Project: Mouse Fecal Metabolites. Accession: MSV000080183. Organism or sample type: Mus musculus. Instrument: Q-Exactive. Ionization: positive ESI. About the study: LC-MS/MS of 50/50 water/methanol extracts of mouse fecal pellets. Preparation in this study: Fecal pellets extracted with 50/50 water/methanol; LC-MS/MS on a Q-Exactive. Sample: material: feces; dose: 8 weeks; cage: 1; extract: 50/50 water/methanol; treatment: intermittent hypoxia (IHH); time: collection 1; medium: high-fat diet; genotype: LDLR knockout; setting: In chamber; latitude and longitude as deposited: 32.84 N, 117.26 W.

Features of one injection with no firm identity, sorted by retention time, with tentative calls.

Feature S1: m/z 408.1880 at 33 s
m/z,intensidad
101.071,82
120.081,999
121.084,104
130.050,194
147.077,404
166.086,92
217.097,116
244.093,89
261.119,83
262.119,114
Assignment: [M+H]+ of C18H25N5O6; probably Phe-Asn-Gln, NC(=O)CCC(NC(=O)C(CC(N)=O)NC(=O)C(N)Cc1ccccc1)C(=O)O or a near isomer. Estimated probability 0.75.
Possible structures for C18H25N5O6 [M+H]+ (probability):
Phe-Asn-Gln, NC(=O)CCC(NC(=O)C(CC(N)=O)NC(=O)C(N)Cc1ccccc1)C(=O)O: 75%
none of these: 25%
Annotated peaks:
262.119: C13H16N3O3+ (C5H10N2O3 lost)
261.119: C9H17N4O5+ (C9H9NO lost)
244.093: C9H14N3O5+ (C9H12N2O lost)
217.097: C12H13N2O2+ (C6H13N3O4 lost)
166.086: C9H12NO2+
147.077: C5H11N2O3+
130.050: C5H8NO3+
120.081: C8H10N+
101.071: C4H9N2O+

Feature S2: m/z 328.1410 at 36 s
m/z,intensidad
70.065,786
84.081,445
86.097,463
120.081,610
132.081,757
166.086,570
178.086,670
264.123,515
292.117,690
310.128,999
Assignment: C15H22NO7+; most likely C15H21NO7 as [M+H]+. No structure assigned. Estimated probability 0.80.
Annotated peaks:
310.128: C15H20NO6+ (H2O lost)
292.117: C15H18NO5+ (2 H2O lost)
264.123: C14H18NO4+ (CH2O2 + H2O lost)
178.086: C10H12NO2+ (C5H10O5 lost)
166.086: C9H12NO2+ (C6H10O5 lost)
132.081: C9H10N+ (C6H12O7 lost)
120.081: C8H10N+
86.097: C5H12N+
84.081: C5H10N+
70.065: C4H8N+

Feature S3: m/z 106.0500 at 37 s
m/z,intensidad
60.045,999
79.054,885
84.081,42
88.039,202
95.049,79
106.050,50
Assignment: [M+H]+ of C3H7NO3, probably SERINE, NC(CO)C(=O)O. Likely class: Carboxylic acids and derivatives. A better scan would help confirm this. Estimated probability 0.79.
Possible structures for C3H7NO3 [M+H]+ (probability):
SERINE, NC(CO)C(=O)O: 79%
none of these: 21%
Annotated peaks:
106.050: precursor
88.039: C3H6NO2+ (H2O lost)
60.045: C2H6NO+ (CH2O2 lost)

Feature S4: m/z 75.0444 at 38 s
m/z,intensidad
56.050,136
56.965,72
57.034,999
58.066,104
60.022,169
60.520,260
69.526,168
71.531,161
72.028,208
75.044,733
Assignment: C3H7O2+; most likely C3H6O2 as [M+H]+. No structure assigned. Estimated probability 0.96.
Possible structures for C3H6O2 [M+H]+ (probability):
Hydroxyacetone, CC(=O)CO: 24%
propionate, CCC(=O)O: 10%
Reuterin, O=CCCO: 7%
oxido(propylidene)oxidanium, CCC=[O+][O-]: 4%
none of these: 55%
Annotated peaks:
75.044: precursor
57.034: C3H5O+ (H2O lost)

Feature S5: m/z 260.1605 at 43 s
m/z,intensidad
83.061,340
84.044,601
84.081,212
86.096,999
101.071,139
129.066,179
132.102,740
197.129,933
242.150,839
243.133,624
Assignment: Tentatively Gln-Leu, CC(C)CC(NC(=O)C(N)CCC(N)=O)C(=O)O or a related isomer (C11H21N3O4, [M+H]+). Likely class: Carboxylic acids and derivatives. Estimated probability 0.53.
Possible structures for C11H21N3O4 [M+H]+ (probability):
Gln-Leu, CC(C)CC(NC(=O)C(N)CCC(N)=O)C(=O)O: 53%
Gln-Ile, CCC(C)C(NC(=O)C(N)CCC(N)=O)C(=O)O: 5%
none of these: 42%
Annotated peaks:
243.133: C11H19N2O4+ (NH3 lost)
242.150: C11H20N3O3+ (H2O lost)
197.129: C10H17N2O2+ (CH5NO2 lost)
132.102: C6H14NO2+ (C5H8N2O2 lost)
129.066: C5H9N2O2+ (C6H13NO2 lost)
101.071: C4H9N2O+ (C7H13NO3 lost)
86.096: C5H12N+ (C6H10N2O4 lost)
84.081: C5H10N+ (C6H12N2O4 lost)
84.044: C4H6NO+ (C7H16N2O3 lost)
83.061: C4H7N2+ (C7H15NO4 lost)

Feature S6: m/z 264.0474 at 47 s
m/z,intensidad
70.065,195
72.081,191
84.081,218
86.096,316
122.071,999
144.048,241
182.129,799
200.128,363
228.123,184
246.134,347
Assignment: Best ion formula, uncertain: C10H11NNaO6+.

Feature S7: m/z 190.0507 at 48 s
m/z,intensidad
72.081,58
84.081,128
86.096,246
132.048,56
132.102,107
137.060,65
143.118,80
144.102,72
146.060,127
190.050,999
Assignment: Losses from the precursor: CO2 to 146.060. No confident formula. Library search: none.

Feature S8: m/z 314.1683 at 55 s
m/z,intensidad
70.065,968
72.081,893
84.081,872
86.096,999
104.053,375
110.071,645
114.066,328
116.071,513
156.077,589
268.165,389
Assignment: Losses from the precursor: CH2O2 to 268.165. Low-mass fragments fit 116.071 C5H10NO2+, 86.096 C5H12N+, 84.081 C5H10N+, 72.081 C4H10N+, 70.065 C4H8N+. Possible markers: 86.096 (leucine or isoleucine immonium), 84.081 (lysine or pipecolate immonium), 70.065 (proline immonium). Ranked ion formulas (unconfirmed): C14H24N3O5+ 0.15. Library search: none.

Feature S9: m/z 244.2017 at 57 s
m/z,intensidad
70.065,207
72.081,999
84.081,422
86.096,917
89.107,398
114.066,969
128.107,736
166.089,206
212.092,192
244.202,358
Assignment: Low-mass fragments fit 89.107 C4H13N2+, 86.096 C5H12N+, 84.081 C5H10N+, 72.081 C4H10N+, 70.065 C4H8N+. Possible markers: 86.096 (leucine or isoleucine immonium), 84.081 (lysine or pipecolate immonium), 70.065 (proline immonium). Ranked ion formulas (unconfirmed): C12H26N3O2+ 0.15. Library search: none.

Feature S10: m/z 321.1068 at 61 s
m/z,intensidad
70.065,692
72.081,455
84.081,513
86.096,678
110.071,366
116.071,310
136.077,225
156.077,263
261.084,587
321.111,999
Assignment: Losses from the precursor: C2H4O2 to 261.084. Low-mass fragments fit 116.071 C5H10NO2+, 86.096 C5H12N+, 84.081 C5H10N+, 72.081 C4H10N+, 70.065 C4H8N+. Possible markers: 86.096 (leucine or isoleucine immonium), 84.081 (lysine or pipecolate immonium), 70.065 (proline immonium). No confident formula. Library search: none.

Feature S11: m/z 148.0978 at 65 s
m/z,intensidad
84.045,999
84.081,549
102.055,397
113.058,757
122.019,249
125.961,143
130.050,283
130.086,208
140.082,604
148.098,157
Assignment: Losses from the precursor: H2O to 130.086, C2H6O to 102.055, CH2O2 + H2O to 84.081. Low-mass fragments fit 102.055 C4H8NO2+, 84.081 C5H10N+. Possible markers: 84.081 (lysine or pipecolate immonium). No confident formula. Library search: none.

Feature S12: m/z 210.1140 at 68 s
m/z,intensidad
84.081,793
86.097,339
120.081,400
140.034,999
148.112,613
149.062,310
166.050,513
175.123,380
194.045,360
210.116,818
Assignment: Low-mass fragments fit 148.112 C10H14N+, 140.034 C6H6NO3+, 120.081 C8H10N+, 86.097 C5H12N+, 84.081 C5H10N+. Possible markers: 120.081 (phenylalanine immonium), 86.097 (leucine or isoleucine immonium), 84.081 (lysine or pipecolate immonium). Ranked ion formulas (unconfirmed): C11H16NO3+ 0.45. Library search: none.

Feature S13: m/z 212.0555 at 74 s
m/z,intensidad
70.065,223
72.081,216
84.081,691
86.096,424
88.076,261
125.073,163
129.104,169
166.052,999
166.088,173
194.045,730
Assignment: Losses from the precursor: H2O to 194.045. Low-mass fragments fit 70.065 C4H8N+. Possible markers: 70.065 (proline immonium). No confident formula. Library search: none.

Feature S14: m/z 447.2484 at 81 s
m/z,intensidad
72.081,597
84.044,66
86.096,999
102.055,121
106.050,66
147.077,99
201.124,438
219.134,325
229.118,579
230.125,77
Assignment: Best ion formula, uncertain: C19H35N4O8+. A better scan would help confirm this. Estimated probability 0.68.
Annotated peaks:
229.118: C10H17N2O4+
219.134: C9H19N2O4+
201.124: C9H17N2O3+
147.077: C5H11N2O3+
106.050: C3H8NO3+
102.055: C4H8NO2+
86.096: C5H12N+
84.044: C4H6NO+
72.081: C4H10N+

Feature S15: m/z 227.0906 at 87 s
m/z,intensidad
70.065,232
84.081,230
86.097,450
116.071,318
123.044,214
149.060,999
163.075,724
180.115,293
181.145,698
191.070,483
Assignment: Losses from the precursor: 2 H2O to 191.070, CH2O2 + H2O to 163.075. Low-mass fragments fit 116.071 C5H10NO2+, 84.081 C5H10N+, 70.065 C4H8N+. Possible markers: 84.081 (lysine or pipecolate immonium), 70.065 (proline immonium). No confident formula. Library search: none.

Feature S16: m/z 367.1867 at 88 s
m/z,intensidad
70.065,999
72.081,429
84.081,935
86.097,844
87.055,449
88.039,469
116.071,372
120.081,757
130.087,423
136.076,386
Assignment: Low-mass fragments fit 120.081 C8H10N+, 116.071 C5H10NO2+, 88.039 C3H6NO2+, 87.055 C3H7N2O+, 86.097 C5H12N+, 84.081 C5H10N+, 72.081 C4H10N+, 70.065 C4H8N+. Possible markers: 120.081 (phenylalanine immonium), 84.081 (lysine or pipecolate immonium), 70.065 (proline immonium). Ranked ion formulas (unconfirmed): C18H27N2O6+ 0.11. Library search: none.

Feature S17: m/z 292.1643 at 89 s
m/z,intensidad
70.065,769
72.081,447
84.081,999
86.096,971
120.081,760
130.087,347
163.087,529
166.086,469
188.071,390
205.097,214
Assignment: Low-mass fragments fit 120.081 C8H10N+, 86.096 C5H12N+, 84.081 C5H10N+, 72.081 C4H10N+, 70.065 C4H8N+. Possible markers: 120.081 (phenylalanine immonium), 86.096 (leucine or isoleucine immonium), 84.081 (lysine or pipecolate immonium). Ranked ion formulas (unconfirmed): C15H22N3O3+ 0.13. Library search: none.

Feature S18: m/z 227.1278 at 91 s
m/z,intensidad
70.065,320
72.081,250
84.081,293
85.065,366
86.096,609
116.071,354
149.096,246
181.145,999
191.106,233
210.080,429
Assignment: Losses from the precursor: 2 H2O to 191.106. Low-mass fragments fit 86.096 C5H12N+, 84.081 C5H10N+, 72.081 C4H10N+, 70.065 C4H8N+. Possible markers: 86.096 (leucine or isoleucine immonium), 84.081 (lysine or pipecolate immonium), 70.065 (proline immonium). No confident formula. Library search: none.

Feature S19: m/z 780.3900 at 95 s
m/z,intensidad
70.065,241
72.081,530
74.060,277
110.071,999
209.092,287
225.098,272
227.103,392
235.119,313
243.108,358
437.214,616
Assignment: Best ion formula, uncertain: C34H54N9O12+. Estimated probability 0.69.
Possible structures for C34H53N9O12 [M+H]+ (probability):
CC(=O)NC(C(=O)NC(C(=O)NC(C(=O)N1CCCC1C(=O)N1CCCC1C(=O)NC(Cc1cnc[nH]1)C(=O)NC(CO)C(=O)O)C(C)C)C(C)O)C(C)O (in silico): 16%
none of these: 84%
Annotated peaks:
209.092: C10H13N2O3+
110.071: C5H8N3+
74.060: C3H8NO+
72.081: C4H10N+
70.065: C4H8N+

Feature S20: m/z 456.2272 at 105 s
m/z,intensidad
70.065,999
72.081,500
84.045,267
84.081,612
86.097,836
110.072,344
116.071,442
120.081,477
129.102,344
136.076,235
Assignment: Low-mass fragments fit 120.081 C8H10N+, 116.071 C5H10NO2+, 86.097 C5H12N+, 84.081 C5H10N+, 84.045 C4H6NO+, 72.081 C4H10N+, 70.065 C4H8N+. Possible markers: 120.081 (phenylalanine immonium), 86.097 (leucine or isoleucine immonium), 84.081 (lysine or pipecolate immonium). Ranked ion formulas (unconfirmed): C28H30N3O3+ 0.16. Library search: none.

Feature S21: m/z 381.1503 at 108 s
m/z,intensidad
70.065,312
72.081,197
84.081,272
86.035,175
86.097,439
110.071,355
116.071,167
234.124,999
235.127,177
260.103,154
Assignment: Low-mass fragments fit 116.071 C5H10NO2+, 86.097 C5H12N+, 84.081 C5H10N+, 72.081 C4H10N+, 70.065 C4H8N+. Possible markers: 86.097 (leucine or isoleucine immonium), 84.081 (lysine or pipecolate immonium), 70.065 (proline immonium). No confident formula. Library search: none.

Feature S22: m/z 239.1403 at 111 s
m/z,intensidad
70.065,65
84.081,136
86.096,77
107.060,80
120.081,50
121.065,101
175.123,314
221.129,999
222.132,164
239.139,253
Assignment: C12H19N2O3+; most likely C12H18N2O3 as [M+H]+. No structure assigned. Estimated probability 0.82.
Annotated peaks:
239.139: precursor
221.129: C12H17N2O2+ (H2O lost)
175.123: C11H15N2+ (CH2O2 + H2O lost)
121.065: C8H9O+ (C4H10N2O2 lost)
120.081: C8H10N+ (C4H9NO3 lost)
107.060: C6H7N2+ (C6H12O3 lost)
86.096: C5H12N+ (C7H7NO3 lost)
84.081: C5H10N+ (C7H9NO3 lost)
70.065: C4H8N+ (C8H11NO3 lost)

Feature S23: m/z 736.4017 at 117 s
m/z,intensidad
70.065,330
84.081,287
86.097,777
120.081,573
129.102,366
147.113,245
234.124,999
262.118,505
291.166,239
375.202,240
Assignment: C33H54N9O10+; most likely C33H53N9O10 as [M+H]+. No structure assigned. Estimated probability 0.86.
Possible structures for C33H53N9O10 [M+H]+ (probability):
CC(C)CC(NC(=O)C(Cc1ccccc1)NC(=O)C(N)CC(N)=O)C(=O)NC(C)C(=O)NCC(=O)NC(CO)C(=O)NC(CCCCN)C(=O)O (in silico): 16%
none of these: 84%
Annotated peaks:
234.124: C12H16N3O2+
147.113: C6H15N2O2+
129.102: C6H13N2O+
120.081: C8H10N+
86.097: C5H12N+
84.081: C5H10N+
70.065: C4H8N+

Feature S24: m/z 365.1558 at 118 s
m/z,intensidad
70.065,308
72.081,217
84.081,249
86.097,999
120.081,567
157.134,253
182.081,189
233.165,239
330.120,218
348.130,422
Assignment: Losses from the precursor: NH3 to 348.130, H2O + NH3 to 330.120. Low-mass fragments fit 120.081 C8H10N+, 86.097 C5H12N+, 84.081 C5H10N+, 72.081 C4H10N+, 70.065 C4H8N+. Possible markers: 120.081 (phenylalanine immonium), 86.097 (leucine or isoleucine immonium), 84.081 (lysine or pipecolate immonium). No confident formula. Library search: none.

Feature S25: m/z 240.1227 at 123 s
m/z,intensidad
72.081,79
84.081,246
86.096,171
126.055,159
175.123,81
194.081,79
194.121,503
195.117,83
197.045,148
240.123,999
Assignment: C12H18NO4+; most likely C12H17NO4 as [M+H]+. No structure assigned. Estimated probability 0.95.
Annotated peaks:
240.123: precursor
194.081: C10H12NO3+ (C2H6O lost)
126.055: C6H8NO2+ (C6H10O2 lost)
86.096: C5H12N+ (C7H6O4 lost)
84.081: C5H10N+ (C7H8O4 lost)
72.081: C4H10N+ (C8H8O4 lost)

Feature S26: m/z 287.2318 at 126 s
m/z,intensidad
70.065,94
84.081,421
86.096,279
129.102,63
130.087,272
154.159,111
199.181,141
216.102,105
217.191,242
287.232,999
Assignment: C15H31N2O3+; most likely C15H30N2O3 as [M+H]+. No structure assigned. Likely class: Carboxylic acids and derivatives. Estimated probability 0.82.
Annotated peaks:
287.232: precursor
217.191: C11H25N2O2+ (C4H6O lost)
199.181: C11H23N2O+ (C4H8O2 lost)
154.159: C10H20N+ (C5H11NO3 lost)
130.087: C6H12NO2+ (C9H19NO lost)
129.102: C6H13N2O+ (C9H18O2 lost)
86.096: C5H12N+
84.081: C5H10N+
70.065: C4H8N+

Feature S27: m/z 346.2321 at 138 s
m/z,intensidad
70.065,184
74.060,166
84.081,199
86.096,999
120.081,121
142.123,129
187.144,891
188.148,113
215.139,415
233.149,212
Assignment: Tentatively Thr-Leu-Ile, CCC(C)C(NC(=O)C(CC(C)C)NC(=O)C(N)C(C)O)C(=O)O or a related isomer (C16H31N3O5, [M+H]+). Estimated probability 0.52.
Possible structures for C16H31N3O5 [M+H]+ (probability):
Thr-Ile-Ile, CCC(C)C(NC(=O)C(NC(=O)C(N)C(C)O)C(C)CC)C(=O)O: 13%
Thr-Ile-Leu, CCC(C)C(NC(=O)C(N)C(C)O)C(=O)NC(CC(C)C)C(=O)O: 7%
Thr-Leu-Ile, CCC(C)C(NC(=O)C(CC(C)C)NC(=O)C(N)C(C)O)C(=O)O: 5%
none of these: 75%
Annotated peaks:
233.149: C10H21N2O4+ (C6H11NO lost)
215.139: C10H19N2O3+ (C6H13NO2 lost)
187.144: C9H19N2O2+ (C7H13NO3 lost)
142.123: C8H16NO+
120.081: C8H10N+
86.096: C5H12N+
84.081: C5H10N+
74.060: C3H8NO+
70.065: C4H8N+

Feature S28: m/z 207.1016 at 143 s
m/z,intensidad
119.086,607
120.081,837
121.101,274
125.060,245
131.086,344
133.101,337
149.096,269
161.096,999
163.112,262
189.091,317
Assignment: Losses from the precursor: H2O to 189.091, CO2 to 163.112, CH2O2 to 161.096, C2H2O3 to 133.101. Low-mass fragments fit 133.101 C10H13+, 131.086 C10H11+, 119.086 C9H11+. No confident formula. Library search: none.

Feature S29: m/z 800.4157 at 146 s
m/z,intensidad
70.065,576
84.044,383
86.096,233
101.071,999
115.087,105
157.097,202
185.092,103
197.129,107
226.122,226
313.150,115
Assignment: C34H58N9O13+; most likely C34H57N9O13 as [M+H]+. No structure assigned. Estimated probability 0.78.
Annotated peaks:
226.122: C15H16NO+
197.129: C10H17N2O2+
185.092: C8H13N2O3+
157.097: C7H13N2O2+
115.087: C5H11N2O+
101.071: C4H9N2O+
86.096: C5H12N+
84.044: C4H6NO+
70.065: C4H8N+

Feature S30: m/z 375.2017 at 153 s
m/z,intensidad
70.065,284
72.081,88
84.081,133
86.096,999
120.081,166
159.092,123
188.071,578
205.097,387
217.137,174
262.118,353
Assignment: Tentatively CCC(C)C(N)C(=O)NCC(=O)NC(Cc1c[nH]c2ccccc12)C(=O)O or a related isomer (C19H26N4O4, [M+H]+). Estimated probability 0.52.
Possible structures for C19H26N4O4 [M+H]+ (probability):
CCC(C)C(N)C(=O)NCC(=O)NC(Cc1c[nH]c2ccccc12)C(=O)O: 28%
none of these: 72%
Annotated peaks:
262.118: C13H16N3O3+ (C6H11NO lost)
205.097: C11H13N2O2+ (C8H14N2O2 lost)
188.071: C11H10NO2+ (C8H17N3O2 lost)
159.092: C10H11N2+
120.081: C8H10N+
86.096: C5H12N+
84.081: C5H10N+
72.081: C4H10N+
70.065: C4H8N+
